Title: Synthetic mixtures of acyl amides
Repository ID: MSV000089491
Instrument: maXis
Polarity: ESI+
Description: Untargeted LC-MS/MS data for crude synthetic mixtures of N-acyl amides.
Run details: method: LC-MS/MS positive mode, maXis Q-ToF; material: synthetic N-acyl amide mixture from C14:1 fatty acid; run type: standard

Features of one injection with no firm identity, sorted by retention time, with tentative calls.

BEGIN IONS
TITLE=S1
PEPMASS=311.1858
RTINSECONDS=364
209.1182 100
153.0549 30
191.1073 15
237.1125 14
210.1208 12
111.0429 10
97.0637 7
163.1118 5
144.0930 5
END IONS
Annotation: Best ion formula, uncertain: C17H27O5+. This spectrum alone may not be enough to confirm it.

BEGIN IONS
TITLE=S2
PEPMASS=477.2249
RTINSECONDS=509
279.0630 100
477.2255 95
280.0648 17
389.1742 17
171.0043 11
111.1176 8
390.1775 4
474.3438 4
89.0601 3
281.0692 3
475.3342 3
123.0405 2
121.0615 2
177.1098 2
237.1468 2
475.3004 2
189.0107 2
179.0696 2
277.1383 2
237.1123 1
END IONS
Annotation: Tentatively CC(C)C(=O)OCC(C)(C)C(OC(=O)c1ccccc1C(=O)OCc1ccccc1)C(C)C or a related isomer (C27H34O6, [M+Na]+). Class: Benzene and substituted derivatives.
Peaks: 477.2255 C27H34NaO6+ (precursor); 389.1742 C25H25O4+ loss of C2H9NaO2
Possible structures for C27H34O6 [M+Na]+ (probability): 54% CC(C)C(=O)OCC(C)(C)C(OC(=O)c1ccccc1C(=O)OCc1ccccc1)C(C)C; 8% CCCC(=O)OCC(C)(C)C(OC(=O)c1ccccc1C(=O)OCc1ccccc1)C(C)C; 3% CC(C)C(=O)OC(C(C)C)C(C)(C)COC(=O)c1ccccc1C(=O)OCc1ccccc1 (in silico); 35% other

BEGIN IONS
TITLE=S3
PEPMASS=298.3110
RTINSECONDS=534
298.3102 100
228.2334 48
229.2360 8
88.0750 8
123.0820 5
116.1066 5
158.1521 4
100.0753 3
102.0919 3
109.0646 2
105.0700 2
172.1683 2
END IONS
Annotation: Best ion formula, uncertain: C19H40NO+. May be an in-source fragment.

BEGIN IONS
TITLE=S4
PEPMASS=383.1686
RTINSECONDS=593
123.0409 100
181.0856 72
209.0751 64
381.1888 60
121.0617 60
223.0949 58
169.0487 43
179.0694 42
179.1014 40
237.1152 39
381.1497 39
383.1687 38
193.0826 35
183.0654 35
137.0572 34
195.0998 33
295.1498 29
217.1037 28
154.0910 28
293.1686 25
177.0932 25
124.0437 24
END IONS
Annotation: Best ion formula, uncertain: C17H28NaO8+.
Peaks: 383.1687 C17H28NaO8+ (precursor); 295.1498 C14H24NaO5+ loss of C3H4O3; 223.0949 C12H15O4+; 217.1037 C8H18NaO5+; 193.0826 C9H14NaO3+; 183.0654 C9H11O4+; 181.0856 C10H13O3+; 179.0694 C10H11O3+; 169.0487 C8H9O4+; 137.0572 C6H10NaO2+; 121.0617 C6H10NaO+

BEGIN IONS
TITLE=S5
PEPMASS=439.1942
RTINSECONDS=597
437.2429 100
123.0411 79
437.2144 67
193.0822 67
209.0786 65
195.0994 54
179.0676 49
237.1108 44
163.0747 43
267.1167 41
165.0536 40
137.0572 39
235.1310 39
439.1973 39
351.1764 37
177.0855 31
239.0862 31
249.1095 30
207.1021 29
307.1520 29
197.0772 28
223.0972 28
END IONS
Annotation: Mass differences fit C5H8O4 to 307.1520.

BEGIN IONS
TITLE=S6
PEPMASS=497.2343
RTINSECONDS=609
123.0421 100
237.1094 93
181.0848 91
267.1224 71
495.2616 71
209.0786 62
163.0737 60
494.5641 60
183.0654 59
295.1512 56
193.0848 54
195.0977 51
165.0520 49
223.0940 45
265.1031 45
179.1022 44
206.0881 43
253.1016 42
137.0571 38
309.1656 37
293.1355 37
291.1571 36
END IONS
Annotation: Best ion formula, uncertain: C23H38NaO10+.
Peaks: 309.1656 C15H26NaO5+; 295.1512 C14H24NaO5+; 293.1355 C14H22NaO5+; 267.1224 C14H19O5+; 265.1031 C12H18NaO5+; 253.1016 C20H13+; 237.1094 C11H18NaO4+; 223.0940 C10H16NaO4+; 209.0786 C9H14NaO4+; 195.0977 C9H16NaO3+; 193.0848 C11H13O3+; 183.0654 C9H11O4+; 181.0848 C10H13O3+; 165.0520 C7H10NaO3+; 137.0571 C6H10NaO2+

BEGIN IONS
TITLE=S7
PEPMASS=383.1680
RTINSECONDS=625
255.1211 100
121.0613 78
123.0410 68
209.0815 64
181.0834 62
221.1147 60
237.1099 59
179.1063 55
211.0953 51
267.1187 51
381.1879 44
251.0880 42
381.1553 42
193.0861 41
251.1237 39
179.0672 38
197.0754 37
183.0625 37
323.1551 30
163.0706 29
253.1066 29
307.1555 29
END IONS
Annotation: C17H28NaO8+; most likely C17H28O8 as [M+Na]+. No structure assigned.
Peaks: 267.1187 C12H20NaO5+; 255.1211 C13H19O5+; 253.1066 C13H17O5+; 251.1237 C12H20NaO4+; 251.0880 C11H16NaO5+; 237.1099 C11H18NaO4+; 221.1147 C11H18NaO3+; 211.0953 C11H15O4+; 193.0861 C11H13O3+; 183.0625 C7H12NaO4+; 181.0834 C8H14NaO3+; 179.1063 C11H15O2+; 179.0672 C8H12NaO3+; 121.0613 C6H10NaO+

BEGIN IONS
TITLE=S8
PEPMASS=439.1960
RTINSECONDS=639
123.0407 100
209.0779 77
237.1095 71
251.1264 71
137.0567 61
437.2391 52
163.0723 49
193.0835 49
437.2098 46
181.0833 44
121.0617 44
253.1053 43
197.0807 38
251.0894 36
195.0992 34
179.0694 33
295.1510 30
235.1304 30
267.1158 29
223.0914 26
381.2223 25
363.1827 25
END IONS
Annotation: Tentative formulas, best first: C19H33N2NaO6P+ (score 0.08, explains 90%).

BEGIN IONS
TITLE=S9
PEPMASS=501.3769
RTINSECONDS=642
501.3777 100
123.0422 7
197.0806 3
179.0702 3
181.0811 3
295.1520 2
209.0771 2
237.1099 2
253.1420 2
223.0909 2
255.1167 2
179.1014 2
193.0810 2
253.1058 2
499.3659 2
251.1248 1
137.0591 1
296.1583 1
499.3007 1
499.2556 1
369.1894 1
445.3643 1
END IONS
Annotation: No annotation.

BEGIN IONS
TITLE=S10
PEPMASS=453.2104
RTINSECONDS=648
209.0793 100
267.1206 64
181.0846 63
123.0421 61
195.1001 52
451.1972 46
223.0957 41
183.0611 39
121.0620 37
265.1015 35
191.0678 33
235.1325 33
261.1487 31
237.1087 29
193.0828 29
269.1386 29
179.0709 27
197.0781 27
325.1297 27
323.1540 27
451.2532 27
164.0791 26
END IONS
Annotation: Best ion formula, uncertain: C21H34NaO9+.
Peaks: 269.1386 C14H21O5+; 267.1206 C12H20NaO5+; 261.1487 C16H21O3+; 237.1087 C11H18NaO4+; 235.1325 C14H19O3+; 223.0957 C12H15O4+; 209.0793 C11H13O4+; 197.0781 C8H14NaO4+; 195.1001 C11H15O3+; 193.0828 C9H14NaO3+; 191.0678 C9H12NaO3+; 181.0846 C10H13O3+; 121.0620 C6H10NaO+

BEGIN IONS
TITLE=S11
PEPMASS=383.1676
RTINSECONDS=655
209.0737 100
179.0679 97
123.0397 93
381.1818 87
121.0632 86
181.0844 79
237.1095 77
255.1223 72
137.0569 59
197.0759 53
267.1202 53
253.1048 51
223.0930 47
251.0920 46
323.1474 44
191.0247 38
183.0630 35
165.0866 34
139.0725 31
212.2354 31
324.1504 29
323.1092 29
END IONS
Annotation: C17H28NaO8+; most likely C17H28O8 as [M+Na]+. No structure assigned. This scan alone may not settle the call.
Peaks: 323.1474 C17H23O6+ loss of H5NaO2; 323.1092 C14H20NaO7+ loss of C3H8O; 267.1202 C12H20NaO5+; 255.1223 C13H19O5+; 253.1048 C11H18NaO5+; 237.1095 C11H18NaO4+; 223.0930 C10H16NaO4+; 183.0630 C7H12NaO4+; 181.0844 C10H13O3+; 179.0679 C8H12NaO3+; 139.0725 C6H12NaO2+; 137.0569 C6H10NaO2+

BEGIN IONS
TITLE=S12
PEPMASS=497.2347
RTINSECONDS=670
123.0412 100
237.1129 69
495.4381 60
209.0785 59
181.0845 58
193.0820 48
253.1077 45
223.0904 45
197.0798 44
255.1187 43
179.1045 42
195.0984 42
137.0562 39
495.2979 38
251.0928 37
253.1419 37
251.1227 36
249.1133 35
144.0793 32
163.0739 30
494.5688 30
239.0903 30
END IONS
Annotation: Best ion formula, uncertain: C23H38NaO10+. This scan alone may not settle the call.
Peaks: 255.1187 C11H20NaO5+; 253.1419 C14H21O4+; 239.0903 C12H15O5+; 209.0785 C9H14NaO4+; 197.0798 C10H13O4+; 195.0984 C9H16NaO3+; 193.0820 C9H14NaO3+; 181.0845 C10H13O3+; 179.1045 C9H16NaO2+; 137.0562 C6H10NaO2+

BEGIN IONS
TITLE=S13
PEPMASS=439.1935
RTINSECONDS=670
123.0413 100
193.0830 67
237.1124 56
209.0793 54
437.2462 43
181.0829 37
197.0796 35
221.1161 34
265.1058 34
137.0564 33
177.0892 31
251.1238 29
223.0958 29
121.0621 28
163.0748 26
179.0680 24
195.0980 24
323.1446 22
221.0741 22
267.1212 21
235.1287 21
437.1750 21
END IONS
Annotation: Tentative formulas, best first: C20H32NaO9+ (score 0.14, explains 86%).

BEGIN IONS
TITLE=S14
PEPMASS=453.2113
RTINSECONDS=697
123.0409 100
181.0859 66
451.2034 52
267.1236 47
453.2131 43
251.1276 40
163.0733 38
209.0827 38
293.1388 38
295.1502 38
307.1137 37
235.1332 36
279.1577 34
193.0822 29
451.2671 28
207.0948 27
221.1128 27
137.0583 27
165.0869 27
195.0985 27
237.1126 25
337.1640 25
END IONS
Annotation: Best ion formula, uncertain: C21H34NaO9+. This scan alone may not settle the call.
Peaks: 453.2131 C21H34NaO9+ (precursor); 337.1640 C18H25O6+; 307.1137 C14H20NaO6+; 295.1502 C14H24NaO5+; 293.1388 C16H21O5+; 279.1577 C16H23O4+; 251.1276 C14H19O4+; 237.1126 C13H17O4+; 235.1332 C14H19O3+; 195.0985 C9H16NaO3+; 193.0822 C9H14NaO3+; 181.0859 C10H13O3+; 163.0733 C8H12NaO2+

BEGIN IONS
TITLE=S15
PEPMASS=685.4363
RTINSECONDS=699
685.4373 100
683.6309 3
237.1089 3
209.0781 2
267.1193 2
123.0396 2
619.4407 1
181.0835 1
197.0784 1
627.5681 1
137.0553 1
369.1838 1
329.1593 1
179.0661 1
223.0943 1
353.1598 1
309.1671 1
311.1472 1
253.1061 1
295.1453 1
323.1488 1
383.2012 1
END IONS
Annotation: Composition C42H63NaO4P+; not identified further. This ion alone may not settle the call.

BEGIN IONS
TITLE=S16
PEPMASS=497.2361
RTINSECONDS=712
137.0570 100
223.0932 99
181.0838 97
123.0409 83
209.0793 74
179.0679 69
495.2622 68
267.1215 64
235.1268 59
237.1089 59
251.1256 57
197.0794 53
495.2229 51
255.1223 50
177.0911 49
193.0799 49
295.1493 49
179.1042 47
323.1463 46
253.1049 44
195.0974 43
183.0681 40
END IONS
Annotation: C23H38NaO10+; most likely C23H38O10 as [M+Na]+. No structure assigned. This scan alone may not settle the call.
Peaks: 323.1463 C15H24NaO6+; 267.1215 C14H19O5+; 255.1223 C13H19O5+; 253.1049 C11H18NaO5+; 251.1256 C12H20NaO4+; 237.1089 C11H18NaO4+; 223.0932 C10H16NaO4+; 209.0793 C11H13O4+; 197.0794 C10H13O4+; 181.0838 C8H14NaO3+; 179.1042 C9H16NaO2+; 179.0679 C8H12NaO3+; 177.0911 C11H13O2+; 137.0570 C6H10NaO2+

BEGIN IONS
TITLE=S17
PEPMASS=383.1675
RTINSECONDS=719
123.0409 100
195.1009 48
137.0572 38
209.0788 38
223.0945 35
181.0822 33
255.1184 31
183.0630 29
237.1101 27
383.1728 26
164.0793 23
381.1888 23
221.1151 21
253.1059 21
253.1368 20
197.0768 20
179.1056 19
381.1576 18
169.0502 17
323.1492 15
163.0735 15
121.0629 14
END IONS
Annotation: C17H28NaO8+; most likely C17H28O8 as [M+Na]+. No structure assigned.
Peaks: 323.1492 C17H23O6+ loss of H5NaO2; 255.1184 C11H20NaO5+; 253.1059 C13H17O5+; 237.1101 C11H18NaO4+; 223.0945 C10H16NaO4+; 221.1151 C11H18NaO3+; 209.0788 C9H14NaO4+; 195.1009 C11H15O3+; 183.0630 C7H12NaO4+; 181.0822 C8H14NaO3+; 179.1056 C11H15O2+; 137.0572 C6H10NaO2+; 121.0629 C6H10NaO+

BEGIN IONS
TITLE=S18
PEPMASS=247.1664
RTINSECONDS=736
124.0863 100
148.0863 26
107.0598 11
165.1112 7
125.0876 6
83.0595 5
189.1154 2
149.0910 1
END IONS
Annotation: Best ion formula, uncertain: C12H19N6+.
Peaks: 148.0863 C8H10N3+ loss of C4H9N3; 124.0863 C6H10N3+; 107.0598 C6H7N2+; 83.0595 C4H7N2+

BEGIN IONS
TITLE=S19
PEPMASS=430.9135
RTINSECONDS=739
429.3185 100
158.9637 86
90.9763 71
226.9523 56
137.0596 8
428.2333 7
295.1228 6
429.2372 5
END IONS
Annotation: Likely inorganic or metal-containing ion.

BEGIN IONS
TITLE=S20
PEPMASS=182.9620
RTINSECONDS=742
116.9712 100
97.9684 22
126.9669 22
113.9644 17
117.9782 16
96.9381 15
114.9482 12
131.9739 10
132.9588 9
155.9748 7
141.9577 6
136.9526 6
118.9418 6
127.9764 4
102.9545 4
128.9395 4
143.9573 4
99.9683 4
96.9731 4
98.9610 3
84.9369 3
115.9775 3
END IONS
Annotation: Likely inorganic or metal-containing ion.

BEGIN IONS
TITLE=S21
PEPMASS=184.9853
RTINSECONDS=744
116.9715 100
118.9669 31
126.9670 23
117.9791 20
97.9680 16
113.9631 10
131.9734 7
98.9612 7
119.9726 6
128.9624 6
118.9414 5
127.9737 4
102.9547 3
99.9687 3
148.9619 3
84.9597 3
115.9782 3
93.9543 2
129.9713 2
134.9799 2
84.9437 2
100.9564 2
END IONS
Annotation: Likely inorganic or metal-containing ion.

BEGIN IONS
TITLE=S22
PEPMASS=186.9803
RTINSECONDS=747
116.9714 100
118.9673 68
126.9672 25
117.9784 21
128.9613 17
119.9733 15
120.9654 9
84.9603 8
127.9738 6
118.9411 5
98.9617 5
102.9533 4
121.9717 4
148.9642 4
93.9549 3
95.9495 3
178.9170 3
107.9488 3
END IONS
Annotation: Likely inorganic or metal-containing ion.

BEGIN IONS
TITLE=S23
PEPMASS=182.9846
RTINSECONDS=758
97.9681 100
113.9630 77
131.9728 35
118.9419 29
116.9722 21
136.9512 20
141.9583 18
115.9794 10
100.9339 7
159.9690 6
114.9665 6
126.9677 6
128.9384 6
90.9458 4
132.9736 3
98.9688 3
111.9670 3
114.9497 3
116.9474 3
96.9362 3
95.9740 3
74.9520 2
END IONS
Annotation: Likely inorganic or metal-containing ion.

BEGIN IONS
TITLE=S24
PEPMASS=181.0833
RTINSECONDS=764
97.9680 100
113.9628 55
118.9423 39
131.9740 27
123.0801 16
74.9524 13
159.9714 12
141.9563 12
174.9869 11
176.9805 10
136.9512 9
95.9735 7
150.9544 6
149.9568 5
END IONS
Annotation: Likely inorganic or metal-containing ion.
